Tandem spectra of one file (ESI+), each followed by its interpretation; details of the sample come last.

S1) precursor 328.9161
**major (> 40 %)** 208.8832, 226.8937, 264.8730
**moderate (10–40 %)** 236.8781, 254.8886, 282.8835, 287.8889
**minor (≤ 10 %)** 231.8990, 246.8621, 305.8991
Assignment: Likely inorganic or metal-containing ion. RT = 485 s

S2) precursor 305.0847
**major (> 40 %)** 305.0844 [precursor]
**moderate (10–40 %)** 103.0393 [C4H7O3+], 215.0529 [C7H12NaO6+], 245.0628, 275.0743 [C9H16NaO8+]
**minor (≤ 10 %)** 91.0547 [C7H7+], 92.0581, 104.9677, 128.8443, 148.1913, 272.7876
Assignment: Ion formula probably C10H18NaO9+. RT = 477 s

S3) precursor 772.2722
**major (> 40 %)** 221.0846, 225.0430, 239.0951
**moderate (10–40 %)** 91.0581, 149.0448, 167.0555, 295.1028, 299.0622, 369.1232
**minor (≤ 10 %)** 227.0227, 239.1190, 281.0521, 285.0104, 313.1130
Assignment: Likely siloxane background ion. RT = 469 s

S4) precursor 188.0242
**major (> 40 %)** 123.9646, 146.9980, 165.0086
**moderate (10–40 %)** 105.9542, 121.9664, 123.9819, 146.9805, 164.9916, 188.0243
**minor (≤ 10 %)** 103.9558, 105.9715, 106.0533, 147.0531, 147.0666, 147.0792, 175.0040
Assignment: Reads as iron adduct ion (FeC5H12N2O2+). RT = 473 s

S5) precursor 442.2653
**major (> 40 %)** 103.0395 [C4H7O3+], 155.1432 [C10H19O+], 185.1538 [C11H21O2+]
**moderate (10–40 %)** 81.0706 [C6H9+], 83.0863 [C6H11+], 99.0808 [C6H11O+], 123.1171 [C9H15+], 173.1541 [C10H21O2+], 203.1647 [C11H23O3+], 215.1642 [C12H23O3+]
**minor (≤ 10 %)** 113.0963, 125.1327, 153.1277, 183.1380 [C11H19O2+], 274.3053
Assignment: Likely formula C19H36O10 ([M+NH4]+, ion C19H40NO10+). RT = 476 s

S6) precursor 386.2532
**major (> 40 %)** 87.0447 [C4H7O2+], 177.1275 [C12H17O+ (*Cc1cc(C)c(O)c(C(C)(C)C)c1)], 207.1018 [C12H15O3+]
**moderate (10–40 %)** 121.0650 [C8H9O+], 163.0755 [C10H11O2+], 263.1645, 313.1648 [C16H25O6+ (*c1cc(CCC(=O)OCCOCCOCCO)cc(C)c1O)]
**minor (≤ 10 %)** 89.0607 [C4H9O2+ (*CCOCCO)], 133.0868 [C6H13O3+ (*CCOCCOCCO)]
Assignment: [M+NH4]+ of C20H32O6, probably Cc1cc(CCC(=O)OCCOCCOCCO)cc(C(C)(C)C)c1O. Class: Benzene and substituted derivatives. RT = 462 s.
Chance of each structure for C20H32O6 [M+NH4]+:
- Cc1cc(CCC(=O)OCCOCCOCCO)cc(C(C)(C)C)c1O, p=0.80
- other, p=0.20

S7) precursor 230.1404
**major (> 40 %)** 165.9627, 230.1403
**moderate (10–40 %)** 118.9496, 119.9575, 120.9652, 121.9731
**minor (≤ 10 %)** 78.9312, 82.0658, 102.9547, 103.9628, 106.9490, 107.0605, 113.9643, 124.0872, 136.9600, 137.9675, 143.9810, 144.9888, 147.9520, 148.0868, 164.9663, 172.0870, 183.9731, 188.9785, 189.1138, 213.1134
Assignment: Ion formula probably C12H16N5+. The call may need more than this one scan. Much of the strong signal is not assigned to this ion. RT = 483 s

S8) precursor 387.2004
**major (> 40 %)** 327.1779 [C15H28NaO6+], 387.1994 [precursor]
**moderate (10–40 %)** 208.1048, 357.1888 [C16H30NaO7+]
**minor (≤ 10 %)** 83.0861 [C6H11+], 87.0447 [C4H7O2+], 88.0477, 121.0654 [C8H9O+], 122.0685, 177.1271, 178.1315, 185.1541 [C11H21O2+], 207.1016 [C12H15O3+], 215.0525 [C7H12NaO6+], 240.8434, 264.1671, 294.0717, 297.1677 [C14H26NaO5+], 314.1665, 349.2574
Assignment: Ion formula probably C17H32NaO8+. RT = 468 s

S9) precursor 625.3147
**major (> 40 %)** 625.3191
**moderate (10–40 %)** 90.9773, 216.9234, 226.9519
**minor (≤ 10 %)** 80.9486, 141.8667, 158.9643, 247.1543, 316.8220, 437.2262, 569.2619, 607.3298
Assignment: Composition C34H50KO8+; not identified further. Another ion of the same compound would help confirm this. RT = 464 s

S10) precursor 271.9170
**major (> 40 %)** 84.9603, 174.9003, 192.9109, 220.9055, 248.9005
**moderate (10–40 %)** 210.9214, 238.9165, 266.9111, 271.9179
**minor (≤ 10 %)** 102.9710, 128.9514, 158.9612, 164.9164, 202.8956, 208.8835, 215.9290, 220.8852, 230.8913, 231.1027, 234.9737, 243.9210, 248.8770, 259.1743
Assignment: Likely inorganic or metal-containing ion. RT = 485 s

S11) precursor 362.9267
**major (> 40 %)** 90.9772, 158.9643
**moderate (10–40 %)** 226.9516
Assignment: Likely inorganic or metal-containing ion. RT = 470 s

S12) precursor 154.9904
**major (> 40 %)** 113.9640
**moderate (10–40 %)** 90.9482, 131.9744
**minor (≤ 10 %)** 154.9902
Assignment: Likely inorganic or metal-containing ion. RT = 484 s

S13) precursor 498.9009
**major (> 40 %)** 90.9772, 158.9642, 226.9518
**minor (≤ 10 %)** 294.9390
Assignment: Reads as salt cluster ion (C7H3O10F6Na6+). RT = 473 s

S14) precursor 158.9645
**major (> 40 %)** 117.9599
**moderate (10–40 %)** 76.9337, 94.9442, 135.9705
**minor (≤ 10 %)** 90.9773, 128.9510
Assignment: Likely inorganic or metal-containing ion. RT = 483 s

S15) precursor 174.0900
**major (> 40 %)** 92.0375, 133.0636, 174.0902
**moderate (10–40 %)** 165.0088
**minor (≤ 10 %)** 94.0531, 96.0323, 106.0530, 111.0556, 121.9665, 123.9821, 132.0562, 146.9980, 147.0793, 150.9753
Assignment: Mass differences fit HCN to 147.0793. By mass alone: 132.0562 C7H6N3+. RT = 458 s

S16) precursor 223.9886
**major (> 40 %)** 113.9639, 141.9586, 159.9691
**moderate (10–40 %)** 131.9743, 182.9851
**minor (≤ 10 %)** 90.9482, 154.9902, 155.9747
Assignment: Likely inorganic or metal-containing ion. RT = 484 s

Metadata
Instrument: Q Exactive
Preparation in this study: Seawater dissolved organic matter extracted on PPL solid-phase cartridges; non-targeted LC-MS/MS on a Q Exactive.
Run type: pooled QC
Dataset: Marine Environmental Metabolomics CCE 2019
